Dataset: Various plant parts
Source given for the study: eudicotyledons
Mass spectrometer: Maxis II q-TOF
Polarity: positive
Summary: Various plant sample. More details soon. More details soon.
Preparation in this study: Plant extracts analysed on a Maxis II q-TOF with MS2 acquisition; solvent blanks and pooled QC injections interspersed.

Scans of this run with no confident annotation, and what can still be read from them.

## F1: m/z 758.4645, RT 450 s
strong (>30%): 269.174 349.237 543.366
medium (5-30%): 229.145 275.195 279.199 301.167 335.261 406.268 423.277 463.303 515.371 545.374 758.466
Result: Best ion formula, uncertain: C39H68NO13+. A better scan would help confirm this. Confidence 0.72.
Annotated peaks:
- 229.145 = C15H19NO+•
- 269.174 = C15H25O4+
- 279.199 = C20H25N+•
- 301.167 = C18H23NO3+•
- 335.261 = C24H33N+•
- 349.237 = C21H33O4+
- 406.268 = C24H38O5+•
- 463.303 = C27H43O6+
- 515.371 = C32H51O5+
- 758.466 = C39H68NO13+ precursor

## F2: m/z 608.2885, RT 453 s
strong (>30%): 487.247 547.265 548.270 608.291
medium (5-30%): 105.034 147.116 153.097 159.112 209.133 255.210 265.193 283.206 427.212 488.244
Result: Mass differences fit C2H4O2 to 548.270.

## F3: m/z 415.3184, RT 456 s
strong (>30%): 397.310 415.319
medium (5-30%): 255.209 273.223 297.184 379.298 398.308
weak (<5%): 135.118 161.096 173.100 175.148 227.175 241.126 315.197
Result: Likely formula C27H42O3 ([M+H]+, ion C27H43O3+). Class: Steroids and steroid derivatives. Confidence 0.74.
Annotated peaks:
- 161.096 = C11H13O+
- 175.148 = C13H19+
- 255.209 = C19H27+ loss of C8H16O3
- 315.197 = C20H27O3+ loss of C7H16
- 379.298 = C27H39O+ loss of 2 H2O
- 397.310 = C27H41O2+ loss of H2O
- 415.319 = C27H43O3+ precursor

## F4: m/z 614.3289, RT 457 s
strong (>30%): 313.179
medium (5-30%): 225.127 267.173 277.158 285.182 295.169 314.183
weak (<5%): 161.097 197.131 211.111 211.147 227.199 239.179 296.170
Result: Likely formula C34H44O9 ([M+NH4]+, ion C34H48NO9+). Confidence 0.88.
Annotated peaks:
- 211.111 = C15H15O+
- 211.147 = C16H19+
- 225.127 = C16H17O+
- 227.199 = C14H27O2+
- 239.179 = C18H23+
- 267.173 = C19H23O+
- 277.158 = C20H21O+
- 295.169 = C20H23O2+
- 313.179 = C20H25O3+

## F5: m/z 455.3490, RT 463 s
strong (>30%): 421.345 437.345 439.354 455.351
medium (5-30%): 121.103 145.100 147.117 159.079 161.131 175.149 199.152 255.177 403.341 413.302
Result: Ion formula C30H47O3+; adduct and structure open.

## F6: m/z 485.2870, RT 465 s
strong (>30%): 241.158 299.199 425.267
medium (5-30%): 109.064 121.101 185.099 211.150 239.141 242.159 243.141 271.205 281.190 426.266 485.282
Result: Best ion formula, uncertain: C29H41O6+. Confidence 0.63.
Annotated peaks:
- 109.064 = C7H9O+
- 239.141 = C17H19O+
- 241.158 = C17H21O+
- 271.205 = C19H27O+
- 281.190 = C20H25O+
- 299.199 = C20H27O2+ loss of C9H14O4
- 425.267 = C27H37O4+ loss of C2H4O2

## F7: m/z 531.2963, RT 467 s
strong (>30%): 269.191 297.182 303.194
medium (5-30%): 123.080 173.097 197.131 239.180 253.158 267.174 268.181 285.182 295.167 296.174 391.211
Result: Not annotated.

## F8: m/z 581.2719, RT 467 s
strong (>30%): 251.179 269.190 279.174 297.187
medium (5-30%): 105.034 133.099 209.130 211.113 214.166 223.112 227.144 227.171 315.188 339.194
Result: Ion formula C33H41O9+; adduct and structure open. Class: Prenol lipids. Confidence 0.98.
Annotated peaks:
- 105.034 = C7H5O+
- 223.112 = C16H15O+
- 227.144 = C16H19O+
- 251.179 = C19H23+
- 269.190 = C19H25O+
- 279.174 = C20H23O+
- 339.194 = C22H27O3+

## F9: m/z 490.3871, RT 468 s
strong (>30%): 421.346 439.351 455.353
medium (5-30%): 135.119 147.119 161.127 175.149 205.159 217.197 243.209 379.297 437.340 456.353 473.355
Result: Ion formula C30H52NO4+; adduct and structure open. A better scan would help confirm this.

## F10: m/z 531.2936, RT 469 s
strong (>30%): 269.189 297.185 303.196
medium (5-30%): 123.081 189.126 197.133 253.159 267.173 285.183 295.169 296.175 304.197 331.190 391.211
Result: Best ion formula, uncertain: C30H43O8+. Confidence 0.54.
Annotated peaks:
- 123.081 = C8H11O+
- 189.126 = C13H17O+
- 197.133 = C15H17+
- 253.159 = C18H21O+
- 267.173 = C19H23O+
- 269.189 = C19H25O+
- 285.183 = C19H25O2+
- 295.169 = C20H23O2+
- 296.175 = C20H24O2+•
- 297.185 = C20H25O2+
- 303.196 = C19H27O3+
- 331.190 = C20H27O4+
- 391.211 = C22H31O6+ loss of C8H12O2

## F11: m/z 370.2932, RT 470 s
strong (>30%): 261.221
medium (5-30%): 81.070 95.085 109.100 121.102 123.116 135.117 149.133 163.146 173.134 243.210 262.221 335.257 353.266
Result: Likely formula C21H36O4 ([M+NH4]+, ion C21H40NO4+). Confidence 1.00.
Annotated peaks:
- 81.070 = C6H9+
- 95.085 = C7H11+
- 109.100 = C8H13+
- 123.116 = C9H15+
- 149.133 = C11H17+
- 243.210 = C18H27+ loss of C3H13NO4
- 261.221 = C18H29O+ loss of C3H11NO3
- 335.257 = C21H35O3+ loss of H2O + NH3
- 353.266 = C21H37O4+ loss of NH3

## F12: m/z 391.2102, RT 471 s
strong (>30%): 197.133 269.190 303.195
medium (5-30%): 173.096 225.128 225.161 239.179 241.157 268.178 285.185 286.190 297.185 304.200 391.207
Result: Best ion formula, uncertain: C22H31O6+. Confidence 0.63.
Annotated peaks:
- 173.096 = C12H13O+
- 197.133 = C15H17+ loss of C7H14O6
- 225.128 = C16H17O+ loss of C6H14O5
- 239.179 = C18H23+ loss of C4H8O6
- 241.157 = C17H21O+ loss of C5H10O5
- 269.190 = C19H25O+ loss of C3H6O5
- 285.185 = C19H25O2+ loss of C3H6O4
- 297.185 = C20H25O2+ loss of C2H6O4
- 303.195 = C19H27O3+ loss of C3H4O3
- 391.207 = C22H31O6+ precursor

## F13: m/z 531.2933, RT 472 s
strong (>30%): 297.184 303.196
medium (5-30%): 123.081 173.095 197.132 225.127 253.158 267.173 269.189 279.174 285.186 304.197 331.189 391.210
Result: Best ion formula, uncertain: C30H43O8+. Confidence 0.54.
Annotated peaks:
- 123.081 = C8H11O+
- 173.095 = C12H13O+
- 197.132 = C15H17+
- 225.127 = C16H17O+
- 253.158 = C18H21O+
- 267.173 = C19H23O+
- 269.189 = C19H25O+
- 279.174 = C20H23O+
- 285.186 = C19H25O2+
- 297.184 = C20H25O2+
- 303.196 = C19H27O3+
- 331.189 = C20H27O4+
- 391.210 = C22H31O6+ loss of C8H12O2

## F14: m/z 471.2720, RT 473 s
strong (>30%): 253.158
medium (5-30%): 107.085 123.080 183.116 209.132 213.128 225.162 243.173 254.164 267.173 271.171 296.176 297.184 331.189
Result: Ion formula C28H39O6+; adduct and structure open. A better scan would help confirm this. Confidence 0.94.
Annotated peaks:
- 107.085 = C8H11+
- 123.080 = C8H11O+
- 183.116 = C14H15+
- 209.132 = C16H17+
- 213.128 = C15H17O+
- 225.162 = C17H21+
- 243.173 = C17H23O+
- 253.158 = C18H21O+
- 267.173 = C19H23O+
- 296.176 = C20H24O2+•
- 297.184 = C20H25O2+ loss of C8H14O4
- 331.189 = C20H27O4+ loss of C8H12O2

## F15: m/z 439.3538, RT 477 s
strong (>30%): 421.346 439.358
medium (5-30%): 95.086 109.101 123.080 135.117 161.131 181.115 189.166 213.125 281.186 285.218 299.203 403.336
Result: Ion formula C30H47O2+; adduct and structure open.

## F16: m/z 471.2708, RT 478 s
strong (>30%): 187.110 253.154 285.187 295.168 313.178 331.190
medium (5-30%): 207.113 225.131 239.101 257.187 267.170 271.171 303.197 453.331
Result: Ion formula C28H39O6+; adduct and structure open.

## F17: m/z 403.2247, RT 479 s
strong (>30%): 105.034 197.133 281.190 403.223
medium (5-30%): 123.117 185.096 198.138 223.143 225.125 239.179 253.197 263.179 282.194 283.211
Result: Best ion formula, uncertain: C27H31O3+. Confidence 0.54.
Annotated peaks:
- 105.034 = C7H5O+
- 123.117 = C9H15+
- 185.096 = C13H13O+
- 225.125 = C16H17O+ loss of C11H14O2
- 239.179 = C18H23+ loss of C9H8O3
- 263.179 = C20H23+ loss of C7H8O3
- 281.190 = C20H25O+ loss of C7H6O2
- 403.223 = C27H31O3+ precursor

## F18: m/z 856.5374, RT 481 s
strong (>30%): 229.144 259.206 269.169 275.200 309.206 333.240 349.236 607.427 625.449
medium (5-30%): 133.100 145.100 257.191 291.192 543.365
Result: Not annotated.

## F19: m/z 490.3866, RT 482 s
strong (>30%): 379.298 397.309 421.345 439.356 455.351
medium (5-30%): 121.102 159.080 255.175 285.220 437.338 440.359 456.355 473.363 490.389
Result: Best ion formula, uncertain: C30H52NO4+. Confidence 0.75.
Annotated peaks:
- 159.080 = C11H11O+
- 255.175 = C18H23O+
- 285.220 = C20H29O+
- 379.298 = C27H39O+ loss of C3H13NO3
- 397.309 = C27H41O2+ loss of C3H11NO2
- 437.338 = C30H45O2+ loss of 2 H2O + NH3
- 455.351 = C30H47O3+ loss of H2O + NH3
- 473.363 = C30H49O4+ loss of NH3
- 490.389 = C30H52NO4+ precursor

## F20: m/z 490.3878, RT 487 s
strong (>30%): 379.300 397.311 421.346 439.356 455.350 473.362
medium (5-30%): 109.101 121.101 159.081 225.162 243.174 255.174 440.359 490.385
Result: Best ion formula, uncertain: C30H52NO4+. Confidence 0.75.
Annotated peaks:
- 109.101 = C8H13+
- 159.081 = C11H11O+
- 225.162 = C17H21+
- 243.174 = C17H23O+
- 255.174 = C18H23O+
- 379.300 = C27H39O+ loss of C3H13NO3
- 397.311 = C27H41O2+ loss of C3H11NO2
- 455.350 = C30H47O3+ loss of H2O + NH3
- 473.362 = C30H49O4+ loss of NH3
- 490.385 = C30H52NO4+ precursor

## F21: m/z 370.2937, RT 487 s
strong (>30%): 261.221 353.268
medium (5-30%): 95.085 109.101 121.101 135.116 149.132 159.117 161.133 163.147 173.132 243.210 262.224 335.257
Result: Likely formula C21H36O4 ([M+NH4]+, ion C21H40NO4+). Confidence 1.00.
Annotated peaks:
- 95.085 = C7H11+
- 109.101 = C8H13+
- 149.132 = C11H17+
- 163.147 = C12H19+
- 173.132 = C13H17+ loss of C8H23NO4
- 243.210 = C18H27+ loss of C3H13NO4
- 261.221 = C18H29O+ loss of C3H11NO3
- 335.257 = C21H35O3+ loss of H2O + NH3
- 353.268 = C21H37O4+ loss of NH3

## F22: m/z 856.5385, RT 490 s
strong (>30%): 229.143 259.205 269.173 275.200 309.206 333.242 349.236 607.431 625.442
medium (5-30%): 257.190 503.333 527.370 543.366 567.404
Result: No annotation.

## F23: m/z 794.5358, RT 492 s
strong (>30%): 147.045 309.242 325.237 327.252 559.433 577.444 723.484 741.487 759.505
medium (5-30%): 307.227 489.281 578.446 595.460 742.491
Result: Mass differences fit H2O + NH3 to 759.505.

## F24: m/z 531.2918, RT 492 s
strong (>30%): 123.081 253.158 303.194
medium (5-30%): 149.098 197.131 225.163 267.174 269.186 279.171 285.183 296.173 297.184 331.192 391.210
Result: Best ion formula, uncertain: C30H43O8+. Confidence 0.54.
Annotated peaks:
- 123.081 = C8H11O+
- 197.131 = C15H17+
- 225.163 = C17H21+
- 253.158 = C18H21O+
- 267.174 = C19H23O+
- 285.183 = C19H25O2+
- 297.184 = C20H25O2+
- 303.194 = C19H27O3+
- 391.210 = C22H31O6+ loss of C8H12O2

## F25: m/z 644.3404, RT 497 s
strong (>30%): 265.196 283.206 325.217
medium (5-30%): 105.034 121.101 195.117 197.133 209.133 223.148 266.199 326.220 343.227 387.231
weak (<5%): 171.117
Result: Likely formula C35H46O10 ([M+NH4]+, ion C35H50NO10+).

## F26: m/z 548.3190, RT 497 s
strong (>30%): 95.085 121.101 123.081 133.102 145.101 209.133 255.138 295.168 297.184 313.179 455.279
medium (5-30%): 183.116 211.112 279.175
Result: Likely formula C30H42O8 ([M+NH4]+, ion C30H46NO8+). Confidence 0.82.
Annotated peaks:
- 95.085 = C7H11+
- 123.081 = C8H11O+
- 183.116 = C14H15+
- 211.112 = C15H15O+
- 255.138 = C17H19O2+
- 279.175 = C20H23O+
- 295.168 = C20H23O2+
- 297.184 = C20H25O2+
- 313.179 = C20H25O3+
- 455.279 = C28H39O5+ loss of C2H7NO3

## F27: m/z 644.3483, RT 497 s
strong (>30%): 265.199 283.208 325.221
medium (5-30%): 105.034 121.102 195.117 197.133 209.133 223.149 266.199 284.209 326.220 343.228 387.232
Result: No annotation.

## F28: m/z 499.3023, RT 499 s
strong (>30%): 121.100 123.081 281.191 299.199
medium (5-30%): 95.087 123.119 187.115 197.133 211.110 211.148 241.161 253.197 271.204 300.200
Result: Likely formula C30H42O6 ([M+H]+, ion C30H43O6+). Class: Prenol lipids. Confidence 0.85.
Annotated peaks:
- 197.133 = C15H17+
- 211.148 = C16H19+
- 271.204 = C19H27O+
- 281.191 = C20H25O+
- 299.199 = C20H27O2+
Possible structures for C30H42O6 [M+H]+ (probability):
- Euphohelioscopin A, CCCC=CC=CC(=O)OC1CC2C(C=C(C)C(=O)C3(OC(C)=O)CC(C)C(O)C3C=C1C)C2(C)C 0.19
- not listed 0.81

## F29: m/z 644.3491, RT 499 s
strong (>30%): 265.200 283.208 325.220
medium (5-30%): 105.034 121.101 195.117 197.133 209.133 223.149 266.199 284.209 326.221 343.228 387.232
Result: Not annotated.
